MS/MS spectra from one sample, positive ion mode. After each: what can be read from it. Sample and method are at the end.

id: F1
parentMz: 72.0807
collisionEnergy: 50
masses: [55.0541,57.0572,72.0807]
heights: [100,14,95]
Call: Ion formula C4H10N+; adduct and structure open. Possibly formed in the source. Estimated probability 1.00. Elutes at 9.4 min.
Annotated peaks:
  m/z 55.0541 C4H7+ loss of NH3
  m/z 72.0807 C4H10N+ precursor

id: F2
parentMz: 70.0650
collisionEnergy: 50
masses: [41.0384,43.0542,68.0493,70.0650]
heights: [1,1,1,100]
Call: Ion formula C4H8N+; adduct and structure open. Estimated probability 0.99. Elutes at 9.4 min.
Annotated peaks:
  m/z 41.0384 C3H5+ loss of CH3N
  m/z 43.0542 C3H7+ loss of HCN
  m/z 70.0650 C4H8N+ precursor

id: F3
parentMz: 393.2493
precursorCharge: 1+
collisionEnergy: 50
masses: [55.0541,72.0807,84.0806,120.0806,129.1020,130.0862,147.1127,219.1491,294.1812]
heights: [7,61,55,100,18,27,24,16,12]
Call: Tentatively valylphenylalanyllysine, CC(C)C(N)C(=O)NC(Cc1ccccc1)C(=O)NC(CCCCN)C(=O)O or a related isomer (C20H32N4O4, [M+H]+). Likely class: Polypeptides. Estimated probability 0.69. Elutes at 9.4 min.
Possible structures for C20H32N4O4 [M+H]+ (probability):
  valylphenylalanyllysine, CC(C)C(N)C(=O)NC(Cc1ccccc1)C(=O)NC(CCCCN)C(=O)O: 0.69
  something else: 0.31
Annotated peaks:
  m/z 55.0541 C4H7+
  m/z 72.0807 C4H10N+
  m/z 84.0806 C5H10N+
  m/z 120.0806 C8H10N+
  m/z 129.1020 C6H13N2O+
  m/z 130.0862 C6H12NO2+
  m/z 147.1127 C6H15N2O2+
  m/z 219.1491 C13H19N2O+ loss of C7H14N2O3
  m/z 294.1812 C15H24N3O3+ loss of C5H9NO

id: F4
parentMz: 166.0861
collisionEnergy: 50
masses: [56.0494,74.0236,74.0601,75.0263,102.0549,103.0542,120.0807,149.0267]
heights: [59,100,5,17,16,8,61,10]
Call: Likely Phenylalanine, NC(Cc1ccccc1)C(=O)O (C9H11NO2, [M+H]+). Likely class: Carboxylic acids and derivatives. Estimated probability 0.85. The spectrum may be mixed. Elutes at 9.5 min.
Possible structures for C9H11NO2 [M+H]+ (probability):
  Phenylalanine, NC(Cc1ccccc1)C(=O)O: 0.85
  something else: 0.15
Annotated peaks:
  m/z 56.0494 C3H6N+ loss of C6H6O2
  m/z 74.0236 C2H4NO2+ loss of C7H8
  m/z 74.0601 C3H8NO+ loss of C6H4O
  m/z 102.0549 C4H8NO2+ loss of C5H4
  m/z 103.0542 C8H7+ loss of CH5NO2
  m/z 120.0807 C8H10N+ phenylalanine immonium

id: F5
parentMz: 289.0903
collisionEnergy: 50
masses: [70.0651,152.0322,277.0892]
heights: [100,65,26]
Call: Best ion formula, uncertain: C11H14N4NaO4+. This scan alone may not settle the call. Estimated probability 0.71. Elutes at 9.4 min.
Possible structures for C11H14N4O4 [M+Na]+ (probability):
  O=C1CCC(C(=O)NC(Cc2cnc[nH]2)C(=O)O)N1: 0.28
  something else: 0.72
Annotated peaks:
  m/z 70.0651 C4H8N+
  m/z 152.0322 C5H7NNaO3+ loss of C6H7N3O

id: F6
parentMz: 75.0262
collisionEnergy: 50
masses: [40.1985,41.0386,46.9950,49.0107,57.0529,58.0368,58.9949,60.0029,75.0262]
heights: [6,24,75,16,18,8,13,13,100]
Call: Likely formula C3H6S ([M+H]+, ion C3H7S+). Estimated probability 0.83. Elutes at 9.5 min.
Annotated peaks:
  m/z 41.0386 C3H5+ loss of H2S
  m/z 46.9950 CH3S+ loss of C2H4
  m/z 49.0107 CH5S+ loss of C2H2
  m/z 58.9949 C2H3S+ loss of CH4
  m/z 75.0262 C3H7S+ precursor

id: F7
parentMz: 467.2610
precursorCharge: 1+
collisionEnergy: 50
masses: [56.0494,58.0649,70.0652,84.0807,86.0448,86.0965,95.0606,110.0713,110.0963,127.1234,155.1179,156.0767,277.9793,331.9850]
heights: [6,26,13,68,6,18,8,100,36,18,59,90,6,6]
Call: Formula candidates: C21H35N6O6+, score 0.85. If right, neutral C21H34N6O6, [M+H]+. Under C21H35N6O6+: main product ions: 156.0767 C6H10N3O2+, 155.1179 C8H15N2O+, 127.1234 C7H15N2+, 110.0963 C7H12N+, 110.0713 C5H8N3+, 95.0606 C5H7N2+, 86.0965 C5H12N+, 84.0807 C5H10N+, 70.0652 C4H8N+, 58.0649 C3H8N+, 56.0494 C3H6N+. Elutes at 9.5 min.

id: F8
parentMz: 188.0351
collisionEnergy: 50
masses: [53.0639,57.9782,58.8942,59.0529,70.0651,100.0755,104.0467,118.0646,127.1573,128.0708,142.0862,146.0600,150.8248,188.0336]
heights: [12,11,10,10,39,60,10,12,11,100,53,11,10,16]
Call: Ion formula C5H11NNaO3S+; adduct and structure open. This ion alone may not settle the call. Some main peaks are unassigned, so the spectrum may be mixed. Elutes at 9.5 min.

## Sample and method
Sample origin: Escherichia coli
MS platform: Thermo Orbitrap Exploris 240
Strain: clinical isolate
Material: culture supernatant
Time: 0 h
Treatment: untreated growth control
Data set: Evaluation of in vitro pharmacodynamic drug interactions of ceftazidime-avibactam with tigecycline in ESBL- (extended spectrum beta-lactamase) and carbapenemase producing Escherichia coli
